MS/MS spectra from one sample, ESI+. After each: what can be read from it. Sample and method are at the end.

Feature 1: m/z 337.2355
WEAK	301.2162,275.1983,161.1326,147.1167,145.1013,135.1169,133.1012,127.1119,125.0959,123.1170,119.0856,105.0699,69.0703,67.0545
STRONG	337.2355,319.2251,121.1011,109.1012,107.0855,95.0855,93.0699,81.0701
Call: Best ion formula, uncertain: C18H34NaO4+. This ion alone may not settle the call. Elutes at 4.9 min.
Annotated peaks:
67.0545 = C5H7+
69.0703 = C5H9+
81.0701 = C6H9+
93.0699 = C7H9+
95.0855 = C7H11+
105.0699 = C8H9+
107.0855 = C8H11+
109.1012 = C8H13+
119.0856 = C9H11+
123.1170 = C9H15+
125.0959 = C8H13O+
127.1119 = C8H15O+
133.1012 = C10H13+
135.1169 = C10H15+
145.1013 = C11H13+
147.1167 = C11H15+
161.1326 = C12H17+
275.1983 = C16H28NaO2+ (loss of C2H6O2)
319.2251 = C18H32NaO3+ (loss of H2O)
337.2355 = C18H34NaO4+ (precursor)

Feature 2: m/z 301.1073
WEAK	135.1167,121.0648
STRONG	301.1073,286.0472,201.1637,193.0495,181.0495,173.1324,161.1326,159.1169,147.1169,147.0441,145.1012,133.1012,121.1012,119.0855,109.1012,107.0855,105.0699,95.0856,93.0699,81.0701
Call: Best ion formula, uncertain: C17H17O5+. Elutes at 4.9 min.
Annotated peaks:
81.0701 = C6H9+
93.0699 = C7H9+
95.0856 = C7H11+
105.0699 = C8H9+
107.0855 = C8H11+
119.0855 = C9H11+
121.0648 = C8H9O+
133.1012 = C10H13+
145.1012 = C11H13+
147.0441 = C9H7O2+
181.0495 = C9H9O4+
193.0495 = C10H9O4+
301.1073 = C17H17O5+ (precursor)
Structure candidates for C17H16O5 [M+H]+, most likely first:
Farrerol, Cc1c(O)c(C)c2c(c1O)C(=O)CC(c1ccc(O)cc1)O2, p=0.19
2-(4-hydroxyphenyl)-6,8-dimethoxy-2,3-dihydrochromen-4-one, COc1cc(OC)c2c(c1)C(=O)CC(c1ccc(O)cc1)O2, p=0.03
other, p=0.78

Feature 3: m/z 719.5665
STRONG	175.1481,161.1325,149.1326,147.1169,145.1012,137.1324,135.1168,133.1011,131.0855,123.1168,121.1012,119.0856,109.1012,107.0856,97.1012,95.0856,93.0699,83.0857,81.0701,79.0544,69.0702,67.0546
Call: Candidate ion formulas, none certain: C40H79O10+ (score 0.86, explains 100%). If right, neutral C40H78O10, [M+H]+. Under C40H79O10+: assigned ions: 175.1481 C13H19+, 161.1325 C12H17+, 149.1326 C11H17+, 147.1169 C11H15+, 145.1012 C11H13+, 137.1324 C10H17+, 135.1168 C10H15+, 133.1011 C10H13+, 131.0855 C10H11+, 123.1168 C9H15+, 119.0856 C9H11+, 109.1012 C8H13+, 107.0856 C8H11+, 97.1012 C7H13+, 95.0856 C7H11+, 93.0699 C7H9+, 83.0857 C6H11+, 81.0701 C6H9+, 79.0544 C6H7+, 69.0702 C5H9+, 67.0546 C5H7+. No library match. Elutes at 4.9 min.

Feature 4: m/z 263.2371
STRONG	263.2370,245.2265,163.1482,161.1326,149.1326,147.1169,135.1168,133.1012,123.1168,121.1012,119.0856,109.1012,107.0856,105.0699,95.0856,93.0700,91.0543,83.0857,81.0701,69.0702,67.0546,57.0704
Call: Ion formula C18H31O+; adduct and structure open. Likely class: Fatty Acyls. Elutes at 4.9 min.
Annotated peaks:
57.0704 = C4H9+
67.0546 = C5H7+
69.0702 = C5H9+
81.0701 = C6H9+
83.0857 = C6H11+
91.0543 = C7H7+
93.0700 = C7H9+
95.0856 = C7H11+
105.0699 = C8H9+
107.0856 = C8H11+
109.1012 = C8H13+
119.0856 = C9H11+
123.1168 = C9H15+
133.1012 = C10H13+
135.1168 = C10H15+
147.1169 = C11H15+
149.1326 = C11H17+
161.1326 = C12H17+
163.1482 = C12H19+
245.2265 = C18H29+ (loss of H2O)
263.2370 = C18H31O+ (precursor)

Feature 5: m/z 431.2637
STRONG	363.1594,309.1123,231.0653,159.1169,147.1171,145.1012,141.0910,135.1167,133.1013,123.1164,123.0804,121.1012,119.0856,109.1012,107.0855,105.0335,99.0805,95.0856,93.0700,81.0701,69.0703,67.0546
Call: C22H39O8+; most likely C22H38O8 as [M+H]+. No structure assigned. Elutes at 5.0 min.
Annotated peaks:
67.0546 = C5H7+
69.0703 = C5H9+
81.0701 = C6H9+
93.0700 = C7H9+
95.0856 = C7H11+
99.0805 = C6H11O+
105.0335 = C7H5O+
107.0855 = C8H11+
109.1012 = C8H13+
119.0856 = C9H11+
123.0804 = C8H11O+
123.1164 = C9H15+
133.1013 = C10H13+
135.1167 = C10H15+
141.0910 = C8H13O2+
145.1012 = C11H13+
147.1171 = C11H15+
159.1169 = C12H15+
231.0653 = C13H11O4+

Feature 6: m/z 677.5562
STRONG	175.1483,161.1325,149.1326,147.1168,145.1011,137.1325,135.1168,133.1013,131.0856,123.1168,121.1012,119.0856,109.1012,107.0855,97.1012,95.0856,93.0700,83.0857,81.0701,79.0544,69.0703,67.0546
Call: Candidate ion formulas, none certain: C38H77O9+ (score 0.87, explains 100%). If right, neutral C38H76O9, [M+H]+. Under C38H77O9+: fragments: 175.1483 C13H19+, 161.1325 C12H17+, 149.1326 C11H17+, 147.1168 C11H15+, 145.1011 C11H13+, 137.1325 C10H17+, 135.1168 C10H15+, 133.1013 C10H13+, 131.0856 C10H11+, 123.1168 C9H15+, 119.0856 C9H11+, 109.1012 C8H13+, 107.0855 C8H11+, 97.1012 C7H13+, 95.0856 C7H11+, 93.0700 C7H9+, 83.0857 C6H11+, 81.0701 C6H9+, 79.0544 C6H7+, 69.0703 C5H9+, 67.0546 C5H7+. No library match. Elutes at 5.0 min.

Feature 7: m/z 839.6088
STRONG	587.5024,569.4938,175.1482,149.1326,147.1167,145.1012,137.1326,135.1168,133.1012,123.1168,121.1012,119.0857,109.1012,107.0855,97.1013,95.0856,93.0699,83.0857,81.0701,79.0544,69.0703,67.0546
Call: Fragments with one fitting formula: 149.1326 C11H17+, 147.1167 C11H15+, 145.1012 C11H13+, 137.1326 C10H17+, 135.1168 C10H15+, 133.1012 C10H13+, 123.1168 C9H15+, 119.0857 C9H11+, 109.1012 C8H13+, 107.0855 C8H11+, 97.1013 C7H13+, 95.0856 C7H11+, 93.0699 C7H9+, 83.0857 C6H11+, 81.0701 C6H9+, 79.0544 C6H7+, 69.0703 C5H9+, 67.0546 C5H7+. Formula: undetermined. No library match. Elutes at 5.0 min.

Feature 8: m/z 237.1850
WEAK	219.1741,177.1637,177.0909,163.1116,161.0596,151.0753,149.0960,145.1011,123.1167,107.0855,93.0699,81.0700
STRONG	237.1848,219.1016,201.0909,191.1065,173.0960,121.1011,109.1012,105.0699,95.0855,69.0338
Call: Ion formula C15H25O2+; adduct and structure open. Much of the strong signal is not assigned to this ion. Elutes at 5.0 min.

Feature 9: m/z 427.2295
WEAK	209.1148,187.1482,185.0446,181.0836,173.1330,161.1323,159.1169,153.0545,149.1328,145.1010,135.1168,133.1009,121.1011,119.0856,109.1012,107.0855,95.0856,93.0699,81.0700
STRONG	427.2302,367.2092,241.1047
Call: Mass differences fit C2H4O2 to 367.2092. Fragments with one fitting formula: 173.1330 C13H17+, 161.1323 C12H17+, 159.1169 C12H15+, 153.0545 C8H9O3+, 149.1328 C11H17+, 145.1010 C11H13+, 135.1168 C10H15+, 133.1009 C10H13+, 119.0856 C9H11+, 109.1012 C8H13+, 107.0855 C8H11+, 95.0856 C7H11+, 93.0699 C7H9+, 81.0700 C6H9+. Candidate ion formulas, none certain: C20H36NaO8+ (score 0.15, explains 100%). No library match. Elutes at 5.0 min.

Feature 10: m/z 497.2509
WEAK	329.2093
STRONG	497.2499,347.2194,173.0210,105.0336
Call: Best ion formula, uncertain: C27H38NaO7+. Elutes at 5.1 min.
Annotated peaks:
105.0336 = C7H5O+
173.0210 = C8H6NaO3+
347.2194 = C19H32NaO4+
497.2499 = C27H38NaO7+ (precursor)

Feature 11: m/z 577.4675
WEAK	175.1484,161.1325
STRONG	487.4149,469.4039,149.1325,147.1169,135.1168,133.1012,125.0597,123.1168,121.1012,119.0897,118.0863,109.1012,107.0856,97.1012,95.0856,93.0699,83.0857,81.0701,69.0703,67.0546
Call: C32H65O8+; most likely C32H64O8 as [M+H]+. No structure assigned. Elutes at 5.1 min.
Annotated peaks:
67.0546 = C5H7+
69.0703 = C5H9+
81.0701 = C6H9+
83.0857 = C6H11+
93.0699 = C7H9+
95.0856 = C7H11+
97.1012 = C7H13+
107.0856 = C8H11+
109.1012 = C8H13+
123.1168 = C9H15+
125.0597 = C7H9O2+
133.1012 = C10H13+
135.1168 = C10H15+
147.1169 = C11H15+
149.1325 = C11H17+
161.1325 = C12H17+
175.1484 = C13H19+
487.4149 = C32H55O3+ (loss of H10O5)
Structure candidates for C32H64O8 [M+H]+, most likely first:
OCC1(CO)CCCCCCCCCCCCCCCCCCCCC(CO)(CO)C(CO)(CO)C1(CO)CO, p=0.21
cyclodotriacontane-1,1,2,2,3,3,4,4-octol, OC1(O)CCCCCCCCCCCCCCCCCCCCCCCCCCCCC(O)(O)C(O)(O)C1(O)O, p=0.07
other, p=0.72

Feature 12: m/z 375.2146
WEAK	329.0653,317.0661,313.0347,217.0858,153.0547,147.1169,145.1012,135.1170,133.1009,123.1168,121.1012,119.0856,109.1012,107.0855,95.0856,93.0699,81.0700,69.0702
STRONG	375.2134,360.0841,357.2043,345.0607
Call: Best ion formula, uncertain: C20H32NaO5+. Elutes at 5.1 min.

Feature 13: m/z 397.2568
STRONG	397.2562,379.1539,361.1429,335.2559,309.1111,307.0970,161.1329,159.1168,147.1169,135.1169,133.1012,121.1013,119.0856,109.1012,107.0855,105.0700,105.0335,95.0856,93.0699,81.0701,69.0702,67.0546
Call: Fragments with one fitting formula: 161.1329 C12H17+, 159.1168 C12H15+, 147.1169 C11H15+, 135.1169 C10H15+, 133.1012 C10H13+, 119.0856 C9H11+, 109.1012 C8H13+, 107.0855 C8H11+, 105.0700 C8H9+, 95.0856 C7H11+, 93.0699 C7H9+, 81.0701 C6H9+, 69.0702 C5H9+, 67.0546 C5H7+. Formula: undetermined. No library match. Elutes at 5.2 min.

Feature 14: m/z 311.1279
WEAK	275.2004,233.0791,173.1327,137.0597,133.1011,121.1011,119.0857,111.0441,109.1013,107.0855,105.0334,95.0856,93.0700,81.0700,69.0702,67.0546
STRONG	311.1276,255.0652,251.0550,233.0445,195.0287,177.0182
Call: Mass differences fit C4H8 to 255.0652. Fragments with one fitting formula: 111.0441 C6H7O2+, 95.0856 C7H11+, 81.0700 C6H9+. Formula: undetermined. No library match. Elutes at 5.3 min.

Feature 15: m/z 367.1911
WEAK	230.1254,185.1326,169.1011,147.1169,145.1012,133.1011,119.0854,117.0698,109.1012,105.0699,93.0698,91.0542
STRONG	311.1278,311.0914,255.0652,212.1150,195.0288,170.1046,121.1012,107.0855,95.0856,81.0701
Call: Mass differences fit C4H8 to 311.1278. Fragments with one fitting formula: 169.1011 C13H13+, 147.1169 C11H15+, 145.1012 C11H13+, 133.1011 C10H13+, 119.0854 C9H11+, 117.0698 C9H9+, 109.1012 C8H13+, 107.0855 C8H11+, 105.0699 C8H9+, 95.0856 C7H11+, 93.0698 C7H9+, 91.0542 C7H7+, 81.0701 C6H9+. Candidate ion formulas, none certain: C23H27O4+ (score 0.11, explains 75%). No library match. Elutes at 5.3 min.

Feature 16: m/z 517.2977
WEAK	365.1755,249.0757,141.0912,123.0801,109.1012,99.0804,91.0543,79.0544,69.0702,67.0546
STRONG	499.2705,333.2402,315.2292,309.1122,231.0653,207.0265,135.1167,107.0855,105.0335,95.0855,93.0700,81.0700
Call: Fragments with one fitting formula: 141.0912 C8H13O2+, 135.1167 C10H15+, 123.0801 C8H11O+, 109.1012 C8H13+, 107.0855 C8H11+, 99.0804 C6H11O+, 95.0855 C7H11+, 93.0700 C7H9+, 91.0543 C7H7+, 81.0700 C6H9+, 79.0544 C6H7+, 69.0702 C5H9+, 67.0546 C5H7+. Formula: undetermined. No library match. Elutes at 5.3 min.

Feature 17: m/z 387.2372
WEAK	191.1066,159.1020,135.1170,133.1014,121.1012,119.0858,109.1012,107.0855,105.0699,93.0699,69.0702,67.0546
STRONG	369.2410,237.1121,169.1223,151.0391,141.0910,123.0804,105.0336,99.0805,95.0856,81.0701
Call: Best ion formula, uncertain: C20H35O7+. Elutes at 5.3 min.
Annotated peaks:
67.0546 = C5H7+
69.0702 = C5H9+
81.0701 = C6H9+
93.0699 = C7H9+
95.0856 = C7H11+
99.0805 = C6H11O+
105.0336 = C7H5O+
105.0699 = C8H9+
107.0855 = C8H11+
109.1012 = C8H13+
119.0858 = C9H11+
123.0804 = C8H11O+
133.1014 = C10H13+
135.1170 = C10H15+
141.0910 = C8H13O2+
151.0391 = C8H7O3+
159.1020 = C8H15O3+
169.1223 = C10H17O2+
191.1066 = C12H15O2+

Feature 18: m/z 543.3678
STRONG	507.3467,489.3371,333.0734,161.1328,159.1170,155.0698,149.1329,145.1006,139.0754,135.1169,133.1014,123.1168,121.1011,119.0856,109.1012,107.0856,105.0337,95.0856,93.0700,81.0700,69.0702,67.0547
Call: Best ion formula, uncertain: C33H51O6+. Elutes at 5.3 min.
Annotated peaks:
67.0547 = C5H7+
69.0702 = C5H9+
81.0700 = C6H9+
93.0700 = C7H9+
95.0856 = C7H11+
105.0337 = C7H5O+
107.0856 = C8H11+
109.1012 = C8H13+
119.0856 = C9H11+
123.1168 = C9H15+
133.1014 = C10H13+
135.1169 = C10H15+
139.0754 = C8H11O2+
145.1006 = C11H13+
149.1329 = C11H17+
155.0698 = C8H11O3+
159.1170 = C12H15+
161.1328 = C12H17+
489.3371 = C33H45O3+ (loss of 3 H2O)
507.3467 = C33H47O4+ (loss of 2 H2O)

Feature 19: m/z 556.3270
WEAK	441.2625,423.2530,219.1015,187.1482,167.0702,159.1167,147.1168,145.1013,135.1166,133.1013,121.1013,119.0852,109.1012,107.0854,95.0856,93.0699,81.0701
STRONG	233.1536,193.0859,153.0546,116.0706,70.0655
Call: Best ion formula, uncertain: C32H46NO7+. Elutes at 5.3 min.
Annotated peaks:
70.0655 = C4H8N+
81.0701 = C6H9+
93.0699 = C7H9+
95.0856 = C7H11+
107.0854 = C8H11+
109.1012 = C8H13+
116.0706 = C5H10NO2+
119.0852 = C9H11+
133.1013 = C10H13+
147.1168 = C11H15+
153.0546 = C8H9O3+
159.1167 = C12H15+
167.0702 = C9H11O3+
187.1482 = C14H19+
193.0859 = C11H13O3+
233.1536 = C15H21O2+
423.2530 = C27H35O4+
441.2625 = C27H37O5+

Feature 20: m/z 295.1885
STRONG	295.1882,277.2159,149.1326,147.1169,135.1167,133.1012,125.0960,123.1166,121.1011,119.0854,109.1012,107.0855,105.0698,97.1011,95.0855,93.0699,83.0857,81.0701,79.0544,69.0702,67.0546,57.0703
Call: Best ion formula, uncertain: C15H28NaO4+. This ion alone may not settle the call. Elutes at 5.3 min.
Annotated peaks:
57.0703 = C4H9+
67.0546 = C5H7+
69.0702 = C5H9+
79.0544 = C6H7+
81.0701 = C6H9+
83.0857 = C6H11+
93.0699 = C7H9+
95.0855 = C7H11+
97.1011 = C7H13+
105.0698 = C8H9+
107.0855 = C8H11+
109.1012 = C8H13+
119.0854 = C9H11+
123.1166 = C9H15+
125.0960 = C8H13O+
133.1012 = C10H13+
135.1167 = C10H15+
147.1169 = C11H15+
149.1326 = C11H17+
295.1882 = C15H28NaO4+ (precursor)

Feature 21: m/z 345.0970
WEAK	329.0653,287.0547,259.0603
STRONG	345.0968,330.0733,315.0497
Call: Tentatively Pachypodol, COc1cc(O)c2c(=O)c(OC)c(-c3ccc(O)c(OC)c3)oc2c1 (C18H16O7, [M+H]+). Elutes at 5.3 min.
Annotated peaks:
287.0547 = C15H11O6+ (loss of C3H6O)
315.0497 = C16H11O7+ (loss of C2H6)
330.0733 = C17H14O7+•
345.0968 = C18H17O7+ (precursor)
Structure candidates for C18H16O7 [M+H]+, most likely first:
Pachypodol, COc1cc(O)c2c(=O)c(OC)c(-c3ccc(O)c(OC)c3)oc2c1, p=0.51
Ayanin, COc1cc(O)c2c(=O)c(OC)c(-c3ccc(OC)c(O)c3)oc2c1, p=0.11
other, p=0.38

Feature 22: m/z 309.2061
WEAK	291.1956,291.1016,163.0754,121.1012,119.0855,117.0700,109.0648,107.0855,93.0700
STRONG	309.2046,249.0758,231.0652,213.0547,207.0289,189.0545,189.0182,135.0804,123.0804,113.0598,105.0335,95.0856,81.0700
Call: Best ion formula, uncertain: C18H29O4+. Much of the strong signal is not assigned to this ion. Elutes at 5.4 min.

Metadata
Source given for the study: environmental samples
Mass spectrometer: Q Exactive
Method: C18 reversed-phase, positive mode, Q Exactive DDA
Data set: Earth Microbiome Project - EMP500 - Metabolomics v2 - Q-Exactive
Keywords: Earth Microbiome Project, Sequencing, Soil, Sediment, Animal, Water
